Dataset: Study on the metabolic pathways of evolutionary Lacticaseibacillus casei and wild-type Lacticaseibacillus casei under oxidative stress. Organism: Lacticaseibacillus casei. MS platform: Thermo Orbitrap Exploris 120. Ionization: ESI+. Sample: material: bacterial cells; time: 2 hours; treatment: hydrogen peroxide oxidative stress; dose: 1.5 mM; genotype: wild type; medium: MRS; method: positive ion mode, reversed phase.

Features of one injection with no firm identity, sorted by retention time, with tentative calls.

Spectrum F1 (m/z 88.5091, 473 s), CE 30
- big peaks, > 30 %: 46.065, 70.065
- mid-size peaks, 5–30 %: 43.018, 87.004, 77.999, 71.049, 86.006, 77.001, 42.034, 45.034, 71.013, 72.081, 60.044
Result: No confident formula. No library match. The spectrum may be mixed.

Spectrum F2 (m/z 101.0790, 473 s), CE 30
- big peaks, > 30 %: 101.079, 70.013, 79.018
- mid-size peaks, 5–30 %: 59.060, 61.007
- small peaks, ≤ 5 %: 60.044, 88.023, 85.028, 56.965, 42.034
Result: Ion formula probably C5H10NO+. What was isolated is the M+1 isotope of that ion. The spectrum may be mixed.

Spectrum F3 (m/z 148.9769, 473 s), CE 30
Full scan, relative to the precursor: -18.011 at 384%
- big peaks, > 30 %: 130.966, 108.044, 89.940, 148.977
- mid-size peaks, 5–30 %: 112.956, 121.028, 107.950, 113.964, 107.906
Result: Reads as inorganic or metal-containing ion.

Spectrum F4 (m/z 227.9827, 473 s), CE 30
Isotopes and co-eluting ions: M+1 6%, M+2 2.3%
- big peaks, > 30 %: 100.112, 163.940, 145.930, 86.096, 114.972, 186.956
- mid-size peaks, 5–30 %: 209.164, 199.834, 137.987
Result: No confident formula. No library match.

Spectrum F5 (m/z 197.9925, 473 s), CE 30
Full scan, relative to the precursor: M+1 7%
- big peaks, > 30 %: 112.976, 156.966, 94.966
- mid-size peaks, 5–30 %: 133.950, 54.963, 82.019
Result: Reads as inorganic or metal-containing ion.

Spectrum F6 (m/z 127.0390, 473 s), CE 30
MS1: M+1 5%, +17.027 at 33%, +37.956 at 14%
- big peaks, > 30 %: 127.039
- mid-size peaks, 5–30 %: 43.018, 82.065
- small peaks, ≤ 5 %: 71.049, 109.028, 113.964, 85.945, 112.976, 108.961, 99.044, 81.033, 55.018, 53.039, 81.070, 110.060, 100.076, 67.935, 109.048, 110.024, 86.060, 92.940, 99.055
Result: The ion is C6H7O3+.

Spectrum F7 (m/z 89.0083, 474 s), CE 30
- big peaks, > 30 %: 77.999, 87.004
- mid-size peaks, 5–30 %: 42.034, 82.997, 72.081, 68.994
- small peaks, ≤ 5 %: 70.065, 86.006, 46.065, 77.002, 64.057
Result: No confident formula. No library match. The spectrum may be mixed.

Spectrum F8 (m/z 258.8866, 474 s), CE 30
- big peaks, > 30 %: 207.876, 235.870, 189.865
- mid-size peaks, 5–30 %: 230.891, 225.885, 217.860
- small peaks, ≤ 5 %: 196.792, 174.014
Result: Reads as inorganic or metal-containing ion.

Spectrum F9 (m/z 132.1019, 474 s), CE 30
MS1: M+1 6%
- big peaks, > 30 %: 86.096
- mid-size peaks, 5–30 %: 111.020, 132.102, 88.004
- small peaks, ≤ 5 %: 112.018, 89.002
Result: C6H14NO2+; most likely C6H13NO2 as [M+H]+. No structure assigned. Likely class: Carboxylic acids and derivatives. This scan alone may not settle the call.
Possible structures for C6H13NO2 [M+H]+ (probability): Leucine, CC(C)CC(N)C(=O)O, p=12% | Isoleucine, CCC(C)C(N)C(=O)O, p=6% | Norleucine, CCCCC(N)C(=O)O, p=4% | not listed, p=78%
Fragment ions: 132.102 C6H14NO2+ precursor | 86.096 C5H12N+ (CH2O2 lost)

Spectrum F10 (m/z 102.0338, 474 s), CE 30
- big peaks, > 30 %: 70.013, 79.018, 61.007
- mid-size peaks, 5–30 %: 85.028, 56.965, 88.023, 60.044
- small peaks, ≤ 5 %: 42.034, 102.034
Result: No confident formula. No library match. The spectrum may be mixed.

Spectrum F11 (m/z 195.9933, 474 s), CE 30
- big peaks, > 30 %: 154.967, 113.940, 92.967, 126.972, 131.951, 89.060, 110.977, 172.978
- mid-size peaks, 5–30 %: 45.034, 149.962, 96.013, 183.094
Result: Reads as inorganic or metal-containing ion.

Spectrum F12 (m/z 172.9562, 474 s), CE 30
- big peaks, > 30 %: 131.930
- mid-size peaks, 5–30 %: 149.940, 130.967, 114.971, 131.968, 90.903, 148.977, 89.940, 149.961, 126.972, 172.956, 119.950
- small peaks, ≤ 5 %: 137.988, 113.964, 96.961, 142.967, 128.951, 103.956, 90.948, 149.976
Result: Reads as inorganic or metal-containing ion. The spectrum may be mixed.

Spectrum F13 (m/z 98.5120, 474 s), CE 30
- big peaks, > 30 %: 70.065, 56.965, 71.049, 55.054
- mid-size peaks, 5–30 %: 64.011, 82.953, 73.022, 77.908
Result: No confident formula. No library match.

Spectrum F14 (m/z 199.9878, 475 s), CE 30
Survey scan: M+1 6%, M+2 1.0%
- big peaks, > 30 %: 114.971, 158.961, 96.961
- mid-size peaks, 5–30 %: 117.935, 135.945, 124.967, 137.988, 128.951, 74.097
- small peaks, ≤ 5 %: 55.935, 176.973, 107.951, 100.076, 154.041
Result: Reads as inorganic or metal-containing ion.

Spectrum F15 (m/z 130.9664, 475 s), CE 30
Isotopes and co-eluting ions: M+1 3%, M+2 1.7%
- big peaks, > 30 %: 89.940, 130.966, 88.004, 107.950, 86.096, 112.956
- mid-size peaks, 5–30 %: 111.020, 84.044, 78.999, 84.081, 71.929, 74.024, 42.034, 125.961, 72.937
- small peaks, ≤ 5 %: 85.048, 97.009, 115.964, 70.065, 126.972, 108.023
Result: Probably not a sample metabolite as such: iron adduct ion, FeC2H5NO2+. This scan alone may not settle the call.
